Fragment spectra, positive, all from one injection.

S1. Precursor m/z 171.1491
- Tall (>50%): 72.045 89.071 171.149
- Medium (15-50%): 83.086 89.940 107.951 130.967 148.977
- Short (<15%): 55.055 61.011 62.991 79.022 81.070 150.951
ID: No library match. No confident formula. Low-mass fragments fit 89.071 C3H9N2O+, 83.086 C6H11+, 72.045 C3H6NO+. Retention time: 1.0 min.

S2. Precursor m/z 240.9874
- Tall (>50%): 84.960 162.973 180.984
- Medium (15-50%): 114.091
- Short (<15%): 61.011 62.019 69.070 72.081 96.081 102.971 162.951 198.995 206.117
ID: Likely inorganic or metal-containing ion. Retention time: 1.2 min.

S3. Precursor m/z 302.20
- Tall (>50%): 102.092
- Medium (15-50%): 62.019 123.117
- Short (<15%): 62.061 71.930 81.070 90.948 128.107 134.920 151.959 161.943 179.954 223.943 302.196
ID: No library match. No confident formula. Low-mass fragments fit 102.092 C5H12NO+, 81.070 C6H9+, 62.061 C2H8NO+. Retention time: 1.0 min.

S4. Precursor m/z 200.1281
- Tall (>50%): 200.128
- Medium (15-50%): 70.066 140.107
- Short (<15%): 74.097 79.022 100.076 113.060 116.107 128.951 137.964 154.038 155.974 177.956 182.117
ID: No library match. No confident formula. Low-mass fragments fit 116.107 C6H14NO+, 113.060 C6H9O2+, 100.076 C5H10NO+, 74.097 C4H12N+, 70.066 C4H8N+. Retention time: 1.1 min.

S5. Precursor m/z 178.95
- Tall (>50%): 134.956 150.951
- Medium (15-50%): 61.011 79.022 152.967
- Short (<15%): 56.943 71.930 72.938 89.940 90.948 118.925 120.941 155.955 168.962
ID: Likely inorganic or metal-containing ion. Retention time: 1.0 min.

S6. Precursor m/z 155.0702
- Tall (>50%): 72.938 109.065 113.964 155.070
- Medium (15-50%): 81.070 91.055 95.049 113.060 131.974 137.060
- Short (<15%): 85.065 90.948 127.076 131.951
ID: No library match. No confident formula. Low-mass fragments fit 127.076 C7H11O2+, 113.060 C6H9O2+, 109.065 C7H9O+, 95.049 C6H7O+, 91.055 C7H7+, 85.065 C5H9O+, 81.070 C6H9+. Retention time: 1.3 min.

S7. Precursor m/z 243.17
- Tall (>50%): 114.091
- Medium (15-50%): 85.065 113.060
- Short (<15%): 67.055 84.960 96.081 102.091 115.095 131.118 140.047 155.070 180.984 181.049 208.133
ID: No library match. No confident formula. Low-mass fragments fit 131.118 C6H15N2O+, 114.091 C6H12NO+, 113.060 C6H9O2+, 85.065 C5H9O+. Retention time: 1.2 min.

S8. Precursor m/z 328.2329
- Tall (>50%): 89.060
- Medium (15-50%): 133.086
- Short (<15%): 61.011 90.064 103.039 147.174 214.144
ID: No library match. No confident formula. Low-mass fragments fit 103.039 C4H7O3+, 89.060 C4H9O2+. Retention time: 1.3 min.

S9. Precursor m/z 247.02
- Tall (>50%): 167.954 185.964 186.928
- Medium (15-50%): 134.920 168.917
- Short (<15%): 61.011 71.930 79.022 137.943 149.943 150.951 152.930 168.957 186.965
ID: Likely inorganic or metal-containing ion. Retention time: 1.0 min.

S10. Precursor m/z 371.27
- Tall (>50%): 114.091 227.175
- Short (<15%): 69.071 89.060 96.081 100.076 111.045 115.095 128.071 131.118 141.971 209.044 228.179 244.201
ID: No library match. No confident formula. Low-mass fragments fit 131.118 C6H15N2O+, 128.071 C6H10NO2+, 114.091 C6H12NO+, 96.081 C6H10N+. Retention time: 1.3 min.

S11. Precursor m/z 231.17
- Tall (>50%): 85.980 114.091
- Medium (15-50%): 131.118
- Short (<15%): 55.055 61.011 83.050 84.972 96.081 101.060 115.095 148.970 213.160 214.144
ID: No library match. No confident formula. Low-mass fragments fit 131.118 C6H15N2O+, 114.091 C6H12NO+. Retention time: 1.0 min.

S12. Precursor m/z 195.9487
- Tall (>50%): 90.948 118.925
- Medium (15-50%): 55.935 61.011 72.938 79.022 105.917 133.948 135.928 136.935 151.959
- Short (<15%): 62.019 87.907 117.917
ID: Likely inorganic or metal-containing ion. Retention time: 0.9 min.

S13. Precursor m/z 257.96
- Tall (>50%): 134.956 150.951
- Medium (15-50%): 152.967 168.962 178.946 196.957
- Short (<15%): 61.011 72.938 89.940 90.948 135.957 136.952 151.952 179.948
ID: Likely inorganic or metal-containing ion. Retention time: 0.9 min.

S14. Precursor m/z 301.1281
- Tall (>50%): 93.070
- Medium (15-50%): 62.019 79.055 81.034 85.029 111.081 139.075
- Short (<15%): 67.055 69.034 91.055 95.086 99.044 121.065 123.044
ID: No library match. No confident formula. Low-mass fragments fit 121.065 C8H9O+, 111.081 C7H11O+, 99.044 C5H7O2+, 93.070 C7H9+, 91.055 C7H7+, 85.029 C4H5O2+, 81.034 C5H5O+, 79.055 C6H7+. Retention time: 1.4 min.

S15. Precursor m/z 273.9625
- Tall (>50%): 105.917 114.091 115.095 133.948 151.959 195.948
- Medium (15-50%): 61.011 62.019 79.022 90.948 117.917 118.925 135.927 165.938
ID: Likely inorganic or metal-containing ion. Retention time: 1.2 min.

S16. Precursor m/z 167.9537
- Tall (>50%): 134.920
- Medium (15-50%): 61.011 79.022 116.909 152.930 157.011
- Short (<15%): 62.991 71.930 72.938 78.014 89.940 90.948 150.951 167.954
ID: Likely iron adduct ion: FeC2H8O3S+. Retention time: 1.2 min.

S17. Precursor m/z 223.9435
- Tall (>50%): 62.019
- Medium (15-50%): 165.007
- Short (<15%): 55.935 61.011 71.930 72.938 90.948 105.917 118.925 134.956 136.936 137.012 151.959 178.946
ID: Likely inorganic or metal-containing ion. Retention time: 1.2 min.

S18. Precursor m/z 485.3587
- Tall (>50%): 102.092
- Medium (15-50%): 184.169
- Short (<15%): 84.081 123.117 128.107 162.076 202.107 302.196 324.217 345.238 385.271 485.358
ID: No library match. No confident formula. Low-mass fragments fit 128.107 C7H14NO+, 102.092 C5H12NO+, 84.081 C5H10N+. Retention time: 1.0 min.

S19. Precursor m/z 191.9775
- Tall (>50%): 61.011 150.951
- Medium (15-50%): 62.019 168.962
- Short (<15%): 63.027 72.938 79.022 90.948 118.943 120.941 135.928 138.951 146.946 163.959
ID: Likely inorganic or metal-containing ion. Retention time: 0.9 min.

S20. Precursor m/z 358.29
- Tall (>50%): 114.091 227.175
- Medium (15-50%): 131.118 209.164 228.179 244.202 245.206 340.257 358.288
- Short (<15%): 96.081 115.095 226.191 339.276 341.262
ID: C18H37N4O3+; most likely C18H36N4O3 as [M+H]+. No structure assigned. What was isolated is the M+1 isotope of that ion. Retention time: 1.1 min.

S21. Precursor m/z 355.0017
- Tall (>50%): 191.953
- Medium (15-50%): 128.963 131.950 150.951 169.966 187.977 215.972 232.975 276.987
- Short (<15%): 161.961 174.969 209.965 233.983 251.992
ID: Likely inorganic or metal-containing ion. Retention time: 1.0 min.

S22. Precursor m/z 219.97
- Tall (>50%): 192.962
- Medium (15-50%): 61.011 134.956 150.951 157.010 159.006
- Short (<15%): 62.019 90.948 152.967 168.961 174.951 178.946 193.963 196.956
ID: Likely inorganic or metal-containing ion. Retention time: 1.2 min.

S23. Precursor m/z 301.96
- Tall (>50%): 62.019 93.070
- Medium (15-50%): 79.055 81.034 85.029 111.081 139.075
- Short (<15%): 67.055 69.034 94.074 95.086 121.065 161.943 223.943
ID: Likely inorganic or metal-containing ion. A better scan would help confirm this. Retention time: 1.4 min.

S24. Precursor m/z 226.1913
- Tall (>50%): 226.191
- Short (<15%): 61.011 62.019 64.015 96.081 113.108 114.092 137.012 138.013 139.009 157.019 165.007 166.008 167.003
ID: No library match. No confident formula. Low-mass fragments fit 114.092 C6H12NO+, 113.108 C6H13N2+, 96.081 C6H10N+. Retention time: 1.1 min.

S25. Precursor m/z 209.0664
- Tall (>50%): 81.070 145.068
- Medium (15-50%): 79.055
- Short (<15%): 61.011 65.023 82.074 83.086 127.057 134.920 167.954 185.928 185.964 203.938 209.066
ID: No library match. No confident formula. Retention time: 1.0 min.

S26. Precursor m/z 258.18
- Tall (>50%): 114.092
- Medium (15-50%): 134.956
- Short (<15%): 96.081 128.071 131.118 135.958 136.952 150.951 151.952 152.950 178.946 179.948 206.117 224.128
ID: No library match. No confident formula. Low-mass fragments fit 131.118 C6H15N2O+, 128.071 C6H10NO2+, 114.092 C6H12NO+, 96.081 C6H10N+. Retention time: 1.0 min.

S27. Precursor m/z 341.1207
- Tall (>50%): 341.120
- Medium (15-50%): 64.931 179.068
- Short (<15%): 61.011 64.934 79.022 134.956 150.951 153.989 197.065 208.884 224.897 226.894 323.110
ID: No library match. No confident formula. Retention time: 1.3 min.

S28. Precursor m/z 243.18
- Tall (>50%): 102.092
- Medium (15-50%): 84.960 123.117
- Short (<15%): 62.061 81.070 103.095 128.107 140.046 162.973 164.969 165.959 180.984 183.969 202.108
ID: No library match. No confident formula. Low-mass fragments fit 102.092 C5H12NO+, 81.070 C6H9+, 62.061 C2H8NO+. Retention time: 1.1 min.

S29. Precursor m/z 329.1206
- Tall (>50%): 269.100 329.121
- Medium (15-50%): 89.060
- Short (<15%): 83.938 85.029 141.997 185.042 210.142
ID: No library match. No confident formula. Low-mass fragments fit 89.060 C4H9O2+, 85.029 C4H5O2+. Retention time: 1.4 min.

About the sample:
Sample origin: Euphorbiaceae
Mass spectrometer: Q-Exactive Plus
Preparation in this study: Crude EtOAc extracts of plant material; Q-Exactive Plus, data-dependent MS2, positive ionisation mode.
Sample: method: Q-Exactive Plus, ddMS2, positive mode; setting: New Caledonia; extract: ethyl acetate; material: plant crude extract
Project: New Caledonian Euphorbiaceae part1
